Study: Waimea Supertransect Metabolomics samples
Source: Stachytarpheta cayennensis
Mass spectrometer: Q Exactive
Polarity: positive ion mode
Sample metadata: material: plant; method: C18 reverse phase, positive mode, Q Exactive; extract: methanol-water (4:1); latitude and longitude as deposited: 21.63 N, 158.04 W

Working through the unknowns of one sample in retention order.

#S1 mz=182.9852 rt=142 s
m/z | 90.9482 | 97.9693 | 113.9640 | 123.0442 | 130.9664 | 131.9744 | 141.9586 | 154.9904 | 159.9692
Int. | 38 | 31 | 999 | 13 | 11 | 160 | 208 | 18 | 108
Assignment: Likely inorganic or metal-containing ion.

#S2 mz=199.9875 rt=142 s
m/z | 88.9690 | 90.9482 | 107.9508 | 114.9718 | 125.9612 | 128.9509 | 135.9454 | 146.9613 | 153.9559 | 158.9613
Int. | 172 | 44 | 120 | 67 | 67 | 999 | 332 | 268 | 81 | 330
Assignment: Likely inorganic or metal-containing ion.

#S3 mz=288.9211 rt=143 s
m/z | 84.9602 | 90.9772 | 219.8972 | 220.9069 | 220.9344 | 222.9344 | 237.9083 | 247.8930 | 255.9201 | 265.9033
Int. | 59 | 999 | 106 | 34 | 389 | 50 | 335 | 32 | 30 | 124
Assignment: Likely inorganic or metal-containing ion.

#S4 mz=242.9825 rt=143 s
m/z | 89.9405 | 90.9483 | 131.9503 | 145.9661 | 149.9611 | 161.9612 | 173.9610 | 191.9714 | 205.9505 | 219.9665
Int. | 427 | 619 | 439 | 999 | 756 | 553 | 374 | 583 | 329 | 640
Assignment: Likely inorganic or metal-containing ion.

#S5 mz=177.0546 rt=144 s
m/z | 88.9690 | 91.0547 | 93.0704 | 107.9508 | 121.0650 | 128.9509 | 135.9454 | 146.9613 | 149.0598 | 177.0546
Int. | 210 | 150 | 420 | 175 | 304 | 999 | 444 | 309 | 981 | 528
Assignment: Tentative composition C10H9O3+. Some main peaks are unassigned, so the spectrum may be mixed.

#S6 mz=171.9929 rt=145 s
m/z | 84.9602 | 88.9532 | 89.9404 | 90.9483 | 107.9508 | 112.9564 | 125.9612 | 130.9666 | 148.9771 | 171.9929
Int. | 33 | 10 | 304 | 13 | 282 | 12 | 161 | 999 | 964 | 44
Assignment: Likely inorganic or metal-containing ion.

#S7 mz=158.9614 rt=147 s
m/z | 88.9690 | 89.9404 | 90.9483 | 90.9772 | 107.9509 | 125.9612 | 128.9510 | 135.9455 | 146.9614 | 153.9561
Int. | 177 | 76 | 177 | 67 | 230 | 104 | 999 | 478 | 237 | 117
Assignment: Likely inorganic or metal-containing ion.

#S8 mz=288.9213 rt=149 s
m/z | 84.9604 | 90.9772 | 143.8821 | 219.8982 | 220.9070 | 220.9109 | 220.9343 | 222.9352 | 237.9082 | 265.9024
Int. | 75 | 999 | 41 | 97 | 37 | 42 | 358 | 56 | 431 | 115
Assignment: Likely inorganic or metal-containing ion.

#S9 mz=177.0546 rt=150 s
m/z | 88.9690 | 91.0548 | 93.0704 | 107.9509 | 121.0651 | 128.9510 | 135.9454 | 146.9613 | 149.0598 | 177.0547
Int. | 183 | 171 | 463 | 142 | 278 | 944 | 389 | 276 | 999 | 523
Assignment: Tentative composition C10H9O3+.

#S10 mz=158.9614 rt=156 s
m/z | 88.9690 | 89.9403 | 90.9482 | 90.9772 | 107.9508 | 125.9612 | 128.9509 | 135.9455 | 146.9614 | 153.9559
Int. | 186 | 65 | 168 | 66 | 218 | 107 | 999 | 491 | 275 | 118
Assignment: Likely inorganic or metal-containing ion.

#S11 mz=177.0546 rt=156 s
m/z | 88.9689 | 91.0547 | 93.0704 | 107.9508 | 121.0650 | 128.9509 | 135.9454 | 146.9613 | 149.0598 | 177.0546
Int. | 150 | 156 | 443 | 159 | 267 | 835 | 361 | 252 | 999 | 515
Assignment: Tentative composition C10H9O3+.
Annotated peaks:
- 91.0547: C7H7+
- 93.0704: C7H9+
- 121.0650: C8H9O+
- 149.0598: C9H9O2+
- 177.0546: C10H9O3+ (precursor)

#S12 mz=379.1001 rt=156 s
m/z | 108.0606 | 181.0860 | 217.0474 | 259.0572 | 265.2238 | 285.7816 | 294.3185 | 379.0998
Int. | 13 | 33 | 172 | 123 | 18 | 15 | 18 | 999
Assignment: Likely formula C16H20O9 ([M+Na]+, ion C16H20NaO9+).
Ranked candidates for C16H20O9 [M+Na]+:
- Gentiopicroside, C=CC1C2=CCOC(=O)C2=COC1OC1OC(CO)C(O)C(O)C1O (0.32)
- Di-O-methylbergenin, COc1cc2c(c(OC)c1OC)C1OC(CO)C(O)C(O)C1OC2=O (0.04)
- something else (0.64)
Annotated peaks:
- 181.0860: C10H13O3+
- 217.0474: C10H10NaO4+
- 259.0572: C12H12NaO5+
- 379.0998: C16H20NaO9+ (precursor)

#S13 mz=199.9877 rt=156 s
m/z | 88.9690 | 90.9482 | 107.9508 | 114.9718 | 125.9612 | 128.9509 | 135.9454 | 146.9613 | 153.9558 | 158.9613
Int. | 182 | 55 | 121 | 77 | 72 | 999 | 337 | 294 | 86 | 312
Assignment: Likely inorganic or metal-containing ion.

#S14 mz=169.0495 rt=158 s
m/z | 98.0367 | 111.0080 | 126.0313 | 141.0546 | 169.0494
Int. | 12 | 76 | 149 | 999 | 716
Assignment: [M+H]+ of C8H8O4; best candidate, uncertain: 2,6-Dimethoxyquinone, COC1=CC(=O)C=C(OC)C1=O.
Ranked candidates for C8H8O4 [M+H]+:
- 2,6-Dimethoxyquinone, COC1=CC(=O)C=C(OC)C1=O (0.51)
- 3-methoxy-6-methylcyclohex-5-ene-1,2,4-trione, COC1C(=O)C=C(C)C(=O)C1=O (0.06)
- something else (0.43)
Annotated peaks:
- 111.0080: C5H3O3+
- 126.0313: C6H6O3+•
- 141.0546: C7H9O3+
- 169.0494: C8H9O4+ (precursor)

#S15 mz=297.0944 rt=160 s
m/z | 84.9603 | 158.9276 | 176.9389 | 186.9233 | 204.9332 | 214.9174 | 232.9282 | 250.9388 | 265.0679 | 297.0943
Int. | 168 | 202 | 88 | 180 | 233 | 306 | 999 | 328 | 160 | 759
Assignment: Likely formula C12H18O7 ([M+Na]+, ion C12H18NaO7+). Some main peaks are unassigned, so the spectrum may be mixed.
